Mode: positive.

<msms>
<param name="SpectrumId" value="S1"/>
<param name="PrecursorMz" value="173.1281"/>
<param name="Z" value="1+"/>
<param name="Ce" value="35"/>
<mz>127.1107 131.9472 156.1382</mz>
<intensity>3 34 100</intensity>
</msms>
Tentative composition C8H17N2O2+. A better scan would help confirm this. Some main peaks are unassigned, so the spectrum may be mixed. Observed at 711 s.

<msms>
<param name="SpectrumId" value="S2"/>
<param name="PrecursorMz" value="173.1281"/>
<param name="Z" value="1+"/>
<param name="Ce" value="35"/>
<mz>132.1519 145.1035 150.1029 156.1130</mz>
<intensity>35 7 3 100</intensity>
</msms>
Tentative composition C8H17N2O2+. A better scan would help confirm this. Some main peaks are unassigned, so the spectrum may be mixed. Observed at 714 s.

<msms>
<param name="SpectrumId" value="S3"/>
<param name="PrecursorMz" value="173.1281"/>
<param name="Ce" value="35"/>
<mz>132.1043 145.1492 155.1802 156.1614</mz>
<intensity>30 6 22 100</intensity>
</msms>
Tentative composition C8H17N2O2+. A better scan would help confirm this. Some main peaks are unassigned, so the spectrum may be mixed. Observed at 716 s.

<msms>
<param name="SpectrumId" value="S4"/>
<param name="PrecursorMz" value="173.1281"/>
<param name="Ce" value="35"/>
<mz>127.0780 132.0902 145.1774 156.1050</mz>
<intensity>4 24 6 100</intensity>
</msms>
Tentative composition C8H17N2O2+. Observed at 718 s.

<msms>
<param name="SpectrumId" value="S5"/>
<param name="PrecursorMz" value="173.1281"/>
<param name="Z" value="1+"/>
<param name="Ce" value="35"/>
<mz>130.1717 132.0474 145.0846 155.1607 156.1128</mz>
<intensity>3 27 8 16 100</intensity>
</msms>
Ion formula C8H17N2O2+; adduct and structure open. A better scan would help confirm this. Some main peaks are unassigned, so the spectrum may be mixed. Observed at 720 s.

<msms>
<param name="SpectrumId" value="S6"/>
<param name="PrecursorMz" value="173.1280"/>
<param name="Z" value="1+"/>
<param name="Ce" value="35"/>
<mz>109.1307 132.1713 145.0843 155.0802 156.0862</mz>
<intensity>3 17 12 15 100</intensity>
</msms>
Tentative composition C8H17N2O2+. This ion alone may not settle the call. Some main peaks are unassigned, so the spectrum may be mixed. Observed at 722 s.

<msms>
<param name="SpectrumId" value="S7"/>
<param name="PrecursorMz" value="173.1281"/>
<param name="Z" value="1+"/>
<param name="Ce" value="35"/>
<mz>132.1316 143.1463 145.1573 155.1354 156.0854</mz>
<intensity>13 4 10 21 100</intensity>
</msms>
Tentative composition C8H17N2O2+. This ion alone may not settle the call. Some main peaks are unassigned, so the spectrum may be mixed. Observed at 724 s.

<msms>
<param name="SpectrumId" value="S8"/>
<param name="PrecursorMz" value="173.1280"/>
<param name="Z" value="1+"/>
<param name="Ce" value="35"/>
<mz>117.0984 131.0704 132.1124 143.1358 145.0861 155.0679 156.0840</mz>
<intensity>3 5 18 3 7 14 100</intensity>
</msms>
Tentative composition C8H17N2O2+. This ion alone may not settle the call. Some main peaks are unassigned, so the spectrum may be mixed. Observed at 726 s.

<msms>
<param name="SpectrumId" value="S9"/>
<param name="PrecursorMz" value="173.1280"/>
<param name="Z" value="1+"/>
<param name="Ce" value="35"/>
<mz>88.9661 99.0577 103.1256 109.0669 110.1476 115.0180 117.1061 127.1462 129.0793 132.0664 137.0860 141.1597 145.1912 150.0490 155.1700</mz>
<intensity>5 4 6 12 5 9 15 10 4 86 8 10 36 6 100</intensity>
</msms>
Tentative composition C8H17N2O2+. This ion alone may not settle the call. Some main peaks are unassigned, so the spectrum may be mixed. Observed at 728 s.

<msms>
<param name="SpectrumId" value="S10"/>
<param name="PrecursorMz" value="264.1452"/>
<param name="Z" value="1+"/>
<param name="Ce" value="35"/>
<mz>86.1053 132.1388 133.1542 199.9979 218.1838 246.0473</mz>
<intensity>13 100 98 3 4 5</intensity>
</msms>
Tentative composition C11H22NO6+. A better scan would help confirm this. Some main peaks are unassigned, so the spectrum may be mixed. Observed at 729 s.

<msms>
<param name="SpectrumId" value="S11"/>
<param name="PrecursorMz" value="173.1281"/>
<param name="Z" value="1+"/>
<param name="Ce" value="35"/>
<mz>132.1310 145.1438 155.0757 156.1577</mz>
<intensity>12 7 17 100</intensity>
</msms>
Tentative composition C8H17N2O2+. This ion alone may not settle the call. Some main peaks are unassigned, so the spectrum may be mixed. Observed at 730 s.

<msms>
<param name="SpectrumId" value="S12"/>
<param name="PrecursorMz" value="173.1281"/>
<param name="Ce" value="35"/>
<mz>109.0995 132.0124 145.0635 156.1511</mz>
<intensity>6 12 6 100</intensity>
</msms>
Ion formula C8H17N2O2+; adduct and structure open. A better scan would help confirm this. Some main peaks are unassigned, so the spectrum may be mixed. Observed at 732 s.

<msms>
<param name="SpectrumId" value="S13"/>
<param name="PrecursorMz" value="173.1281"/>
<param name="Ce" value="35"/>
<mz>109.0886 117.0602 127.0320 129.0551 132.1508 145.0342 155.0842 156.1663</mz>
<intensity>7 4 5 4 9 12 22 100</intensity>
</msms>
Ion formula C8H17N2O2+; adduct and structure open. A better scan would help confirm this. Some main peaks are unassigned, so the spectrum may be mixed. Observed at 734 s.

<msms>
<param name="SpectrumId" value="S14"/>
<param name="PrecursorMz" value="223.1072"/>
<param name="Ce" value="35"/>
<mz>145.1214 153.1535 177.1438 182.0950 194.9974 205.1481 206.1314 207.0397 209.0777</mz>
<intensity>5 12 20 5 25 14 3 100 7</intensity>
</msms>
Tentative composition C11H15N2O3+. This ion alone may not settle the call. Some main peaks are unassigned, so the spectrum may be mixed. Observed at 734 s.

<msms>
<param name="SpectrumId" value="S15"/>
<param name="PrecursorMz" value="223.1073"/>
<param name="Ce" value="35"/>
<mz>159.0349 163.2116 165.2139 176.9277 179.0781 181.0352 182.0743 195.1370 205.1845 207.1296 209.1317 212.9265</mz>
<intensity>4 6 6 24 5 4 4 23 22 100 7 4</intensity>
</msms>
Tentative composition C11H15N2O3+. This ion alone may not settle the call. Some main peaks are unassigned, so the spectrum may be mixed. Observed at 735 s.

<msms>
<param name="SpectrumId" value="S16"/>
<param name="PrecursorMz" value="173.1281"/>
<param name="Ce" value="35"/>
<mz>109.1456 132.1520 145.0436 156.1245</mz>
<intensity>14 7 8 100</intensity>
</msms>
Ion formula C8H17N2O2+; adduct and structure open. A better scan would help confirm this. (p = 0.96). Observed at 736 s.

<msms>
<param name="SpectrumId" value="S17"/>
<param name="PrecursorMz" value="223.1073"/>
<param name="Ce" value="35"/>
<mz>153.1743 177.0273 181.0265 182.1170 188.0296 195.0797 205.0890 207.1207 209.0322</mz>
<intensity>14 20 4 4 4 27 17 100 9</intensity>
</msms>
Tentative composition C11H15N2O3+. This ion alone may not settle the call. Some main peaks are unassigned, so the spectrum may be mixed. Observed at 737 s.

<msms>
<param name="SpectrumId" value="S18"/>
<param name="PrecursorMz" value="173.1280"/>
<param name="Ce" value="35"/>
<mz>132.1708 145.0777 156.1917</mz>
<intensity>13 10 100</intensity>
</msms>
Ion formula C8H17N2O2+; adduct and structure open. A better scan would help confirm this. Some main peaks are unassigned, so the spectrum may be mixed. The spectrum may be mixed. Observed at 739 s.

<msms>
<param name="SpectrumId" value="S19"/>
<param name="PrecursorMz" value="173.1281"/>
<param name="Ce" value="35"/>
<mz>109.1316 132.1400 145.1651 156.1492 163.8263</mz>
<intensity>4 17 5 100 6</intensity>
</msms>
Ion formula C8H17N2O2+; adduct and structure open. A better scan would help confirm this. Some main peaks are unassigned, so the spectrum may be mixed. Observed at 740 s.

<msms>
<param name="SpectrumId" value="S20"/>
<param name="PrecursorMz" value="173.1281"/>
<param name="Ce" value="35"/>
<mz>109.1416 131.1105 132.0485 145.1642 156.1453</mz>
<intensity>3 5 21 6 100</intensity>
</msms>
Ion formula C8H17N2O2+; adduct and structure open. A better scan would help confirm this. Some main peaks are unassigned, so the spectrum may be mixed. Observed at 743 s.

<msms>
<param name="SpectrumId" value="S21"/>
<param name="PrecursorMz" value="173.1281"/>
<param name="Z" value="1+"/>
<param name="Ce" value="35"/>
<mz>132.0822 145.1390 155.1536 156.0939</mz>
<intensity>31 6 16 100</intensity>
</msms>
Ion formula C8H17N2O2+; adduct and structure open. A better scan would help confirm this. Some main peaks are unassigned, so the spectrum may be mixed. Observed at 745 s.

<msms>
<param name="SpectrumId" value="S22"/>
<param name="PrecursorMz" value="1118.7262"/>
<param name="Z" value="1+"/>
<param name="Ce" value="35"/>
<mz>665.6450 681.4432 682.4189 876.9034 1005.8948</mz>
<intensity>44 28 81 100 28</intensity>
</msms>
Tentative composition C60H96N9O11+. This ion alone may not settle the call. (p = 0.88). Observed at 745 s.

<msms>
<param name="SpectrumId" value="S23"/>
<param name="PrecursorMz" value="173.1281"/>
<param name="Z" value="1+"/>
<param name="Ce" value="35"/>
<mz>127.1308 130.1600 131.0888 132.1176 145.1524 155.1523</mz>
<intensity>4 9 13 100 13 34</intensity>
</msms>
Tentative composition C8H17N2O2+. A better scan would help confirm this. Some main peaks are unassigned, so the spectrum may be mixed. Observed at 749 s.

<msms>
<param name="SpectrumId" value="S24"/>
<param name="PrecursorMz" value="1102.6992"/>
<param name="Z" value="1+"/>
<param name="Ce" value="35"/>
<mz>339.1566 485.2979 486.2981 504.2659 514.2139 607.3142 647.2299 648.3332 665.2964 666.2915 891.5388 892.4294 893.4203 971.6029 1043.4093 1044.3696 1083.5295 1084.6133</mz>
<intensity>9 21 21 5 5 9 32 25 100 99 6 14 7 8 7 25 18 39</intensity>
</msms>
Tentatively Aureobasidin A, CCC(C)C1NC(=O)C2CCCN2C(=O)C(Cc2ccccc2)N(C)C(=O)C(Cc2ccccc2)NC(=O)C(C(C)C)N(C)C(=O)C(C(C)CC)OC(=O)C(C(C)(C)O)N(C)C(=O)C(CC(C)C)NC(=O)C(C(C)C)N(C)C1=O or a related isomer (C60H92N8O11, [M+H]+). The selected precursor is its M+1 isotope peak. (p = 0.52). Observed at 754 s.

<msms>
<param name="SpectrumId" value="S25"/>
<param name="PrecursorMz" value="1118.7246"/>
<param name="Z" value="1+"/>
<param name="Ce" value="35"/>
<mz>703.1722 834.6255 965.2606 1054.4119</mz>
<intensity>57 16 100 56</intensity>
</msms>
Tentative composition C60H96N9O11+. This ion alone may not settle the call. Some main peaks are unassigned, so the spectrum may be mixed. Observed at 760 s.

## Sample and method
Species named by the depositors: Brassica oleracea var. capitata
MS platform: LTQ-FT (Thermo Fisher Scientific)
This injection: cultivar: Kanpachi; organism: Brassica oleracea var. capitata; tissue: leaf
Dataset: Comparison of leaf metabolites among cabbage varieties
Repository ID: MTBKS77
